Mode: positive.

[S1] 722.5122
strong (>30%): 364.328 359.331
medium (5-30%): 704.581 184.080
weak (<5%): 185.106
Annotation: Best ion formula, uncertain: C41H73NO7P+. This scan alone may not settle the call. RT = 1140 s

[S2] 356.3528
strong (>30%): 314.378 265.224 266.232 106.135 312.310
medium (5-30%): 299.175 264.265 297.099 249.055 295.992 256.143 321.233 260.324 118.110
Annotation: Best ion formula, uncertain: C22H46NO2+. Much of the strong signal is not assigned to this ion. RT = 1161 s

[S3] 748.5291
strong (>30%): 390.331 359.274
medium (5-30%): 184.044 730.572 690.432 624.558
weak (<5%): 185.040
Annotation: Best ion formula, uncertain: C43H75NO7P+. This scan alone may not settle the call. RT = 1151 s

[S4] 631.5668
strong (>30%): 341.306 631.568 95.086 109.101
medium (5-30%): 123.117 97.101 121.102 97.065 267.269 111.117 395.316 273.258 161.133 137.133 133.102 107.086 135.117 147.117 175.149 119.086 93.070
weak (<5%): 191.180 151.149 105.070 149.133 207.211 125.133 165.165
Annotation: C41H75O4+; most likely C41H76O5 as [M+H-H2O]+. No structure assigned. Class: Glycerolipids. RT = 1179 s.
Peaks: 631.568 C41H75O4+ (precursor); 395.316 C24H43O4+; 341.306 C21H41O3+; 273.258 C20H33+; 267.269 C18H35O+; 191.180 C14H23+; 175.149 C13H19+; 161.133 C12H17+; 151.149 C11H19+; 147.117 C11H15+; 137.133 C10H17+; 135.117 C10H15+; 133.102 C10H13+; 123.117 C9H15+; 121.102 C9H13+; 119.086 C9H11+; 111.117 C8H15+; 109.101 C8H13+; 107.086 C8H11+; 97.101 C7H13+; 97.065 C6H9O+; 95.086 C7H11+; 93.070 C7H9+

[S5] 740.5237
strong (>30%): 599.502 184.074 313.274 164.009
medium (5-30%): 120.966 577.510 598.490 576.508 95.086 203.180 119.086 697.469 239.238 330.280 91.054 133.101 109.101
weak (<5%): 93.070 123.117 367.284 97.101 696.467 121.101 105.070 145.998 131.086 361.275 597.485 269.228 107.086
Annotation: Composition C41H75NO8P+; not identified further. Class: Glycerophospholipids. RT = 1156 s.
Peaks: 367.284 C22H39O4+; 330.280 C22H36NO+; 313.274 C19H37O3+; 239.238 C16H31O+; 203.180 C15H23+; 184.074 C5H15NO4P+; 133.101 C10H13+; 123.117 C9H15+; 119.086 C9H11+; 109.101 C8H13+; 97.101 C7H13+; 95.086 C7H11+; 93.070 C7H9+; 91.054 C7H7+

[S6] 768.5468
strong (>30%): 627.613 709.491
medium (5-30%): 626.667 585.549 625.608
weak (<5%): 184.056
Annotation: Best ion formula, uncertain: C43H77NO8P+. What was isolated is the M+2 isotope of that ion. RT = 1169 s

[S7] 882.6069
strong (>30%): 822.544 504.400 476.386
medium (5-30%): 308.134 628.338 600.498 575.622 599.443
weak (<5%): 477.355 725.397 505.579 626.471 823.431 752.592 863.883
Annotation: Best ion formula, uncertain: C45H89NO13P+. This ion alone may not settle the call. RT = 1132 s

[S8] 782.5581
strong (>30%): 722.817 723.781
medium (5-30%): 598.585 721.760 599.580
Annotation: Best ion formula, uncertain: C42H80NNaO8P+. What was isolated is the M+2 isotope of that ion. RT = 1153 s

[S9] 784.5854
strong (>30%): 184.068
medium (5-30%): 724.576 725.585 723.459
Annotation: Composition C44H83NO8P+; not identified further. Much of the strong signal is not assigned to this ion. RT = 1150 s

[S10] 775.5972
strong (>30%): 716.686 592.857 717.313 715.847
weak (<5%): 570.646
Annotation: Best ion formula, uncertain: C42H84N2O8P+. Much of the strong signal is not assigned to this ion. RT = 1172 s

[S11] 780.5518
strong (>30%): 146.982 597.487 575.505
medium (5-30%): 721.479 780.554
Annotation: C42H80NNaO8P+; most likely C42H80NO8P as [M+Na]+. No structure assigned. Class: Glycerophospholipids. RT = 1147 s.
Peaks: 780.554 C42H80NNaO8P+ (precursor); 721.479 C39H71NaO8P+ (loss of C3H9N); 575.505 C37H67O4+; 146.982 C2H5NaO4P+

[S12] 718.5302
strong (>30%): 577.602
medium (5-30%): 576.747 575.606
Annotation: Best ion formula, uncertain: C39H75NO8P+. What was isolated is the M+2 isotope of that ion. RT = 1160 s

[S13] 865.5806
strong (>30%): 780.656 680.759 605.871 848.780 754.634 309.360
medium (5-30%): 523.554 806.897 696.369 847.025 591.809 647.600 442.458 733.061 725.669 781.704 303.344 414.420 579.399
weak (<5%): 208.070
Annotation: Best ion formula, uncertain: C45H86O13P+. This ion alone may not settle the call. Much of the strong signal is not assigned to this ion. RT = 1141 s

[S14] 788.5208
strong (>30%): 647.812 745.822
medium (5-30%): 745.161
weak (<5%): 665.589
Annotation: Best ion formula, uncertain: C43H76NNaO8P+. This scan alone may not settle the call. Much of the strong signal is not assigned to this ion. RT = 1170 s

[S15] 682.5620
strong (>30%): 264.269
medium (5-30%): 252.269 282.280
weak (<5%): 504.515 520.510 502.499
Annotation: Probably HexCer 34:1;O2, C40H77NO8, as [M+H-H2O]+. RT = 1150 s.
Peaks: 520.510 C34H66NO2+; 504.515 C34H66NO+; 282.280 C18H36NO+; 264.269 C18H34N+; 252.269 C17H34N+

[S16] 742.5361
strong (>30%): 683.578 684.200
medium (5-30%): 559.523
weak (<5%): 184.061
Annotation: Best ion formula, uncertain: C39H78NNaO8P+. This scan alone may not settle the call. Much of the strong signal is not assigned to this ion. RT = 1166 s

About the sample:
Species: Homo sapiens
MS platform: LTQ Orbitrap Velos
Study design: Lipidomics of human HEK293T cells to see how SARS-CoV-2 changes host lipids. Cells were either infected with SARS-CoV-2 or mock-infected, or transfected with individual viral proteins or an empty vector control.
Treatment: viral protein orf10 plasmid
Material: cells
Time: 48 h
Strain: HEK293T
Title: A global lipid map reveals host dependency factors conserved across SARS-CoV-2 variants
